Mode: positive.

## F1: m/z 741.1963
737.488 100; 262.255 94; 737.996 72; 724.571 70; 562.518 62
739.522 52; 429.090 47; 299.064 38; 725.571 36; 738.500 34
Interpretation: Likely siloxane background ion. A better scan would help confirm this. RT = 8.8 min

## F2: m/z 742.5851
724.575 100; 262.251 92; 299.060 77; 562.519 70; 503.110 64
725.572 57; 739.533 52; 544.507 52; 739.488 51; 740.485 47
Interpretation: Best ion formula, uncertain: C42H80NO9+. A better scan would help confirm this. RT = 8.9 min

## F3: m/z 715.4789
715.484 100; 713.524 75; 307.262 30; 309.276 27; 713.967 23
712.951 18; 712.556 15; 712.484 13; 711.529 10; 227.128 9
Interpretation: No confident match or formula. RT = 8.9 min

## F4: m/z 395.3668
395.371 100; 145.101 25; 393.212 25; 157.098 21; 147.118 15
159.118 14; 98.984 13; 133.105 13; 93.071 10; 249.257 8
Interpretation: Fragments with one fitting formula: 145.101 C11H13+, 93.071 C7H9+. RT = 8.9 min

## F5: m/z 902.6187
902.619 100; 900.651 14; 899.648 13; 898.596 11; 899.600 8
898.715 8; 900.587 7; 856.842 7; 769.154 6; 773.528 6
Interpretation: Best ion formula, uncertain: C48H88NO14+. RT = 9.0 min

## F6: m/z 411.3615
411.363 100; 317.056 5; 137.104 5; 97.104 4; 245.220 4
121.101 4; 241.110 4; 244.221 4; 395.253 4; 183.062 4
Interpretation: Best ion formula, uncertain: C29H47O+. A better scan would help confirm this. RT = 9.0 min

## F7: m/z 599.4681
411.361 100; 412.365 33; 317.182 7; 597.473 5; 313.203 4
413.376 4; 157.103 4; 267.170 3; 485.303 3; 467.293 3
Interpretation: The ion is C38H63O5+. A better scan would help confirm this. RT = 9.0 min

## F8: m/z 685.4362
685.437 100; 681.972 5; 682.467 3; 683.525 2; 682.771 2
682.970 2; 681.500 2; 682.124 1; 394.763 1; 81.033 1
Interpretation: The ion is C42H63NaO4P+. Another ion of the same compound would help confirm this. RT = 10.0 min

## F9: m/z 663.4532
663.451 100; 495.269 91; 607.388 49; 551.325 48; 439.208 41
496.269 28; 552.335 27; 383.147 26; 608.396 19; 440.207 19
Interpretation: The ion is C42H64O4P+. RT = 10.0 min

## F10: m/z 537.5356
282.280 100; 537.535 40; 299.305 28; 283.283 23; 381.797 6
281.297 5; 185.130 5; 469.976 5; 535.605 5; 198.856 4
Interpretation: Fragments: 299.305 C18H39N2O+, 282.280 C18H36NO+, 185.130 C9H17N2O2+. Tentatively N-[2-(hexadecanoylamino)ethyl]hexadecanamide, CCCCCCCCCCCCCCCC(=O)NCCNC(=O)CCCCCCCCCCCCCCC or a related isomer (C34H68N2O2, [M+H]+). Likely class: Fatty Acyls. RT = 10.3 min.
Structure candidates for C34H68N2O2 [M+H]+, most likely first: N-[2-(hexadecanoylamino)ethyl]hexadecanamide, CCCCCCCCCCCCCCCC(=O)NCCNC(=O)CCCCCCCCCCCCCCC: 0.66 | something else: 0.34
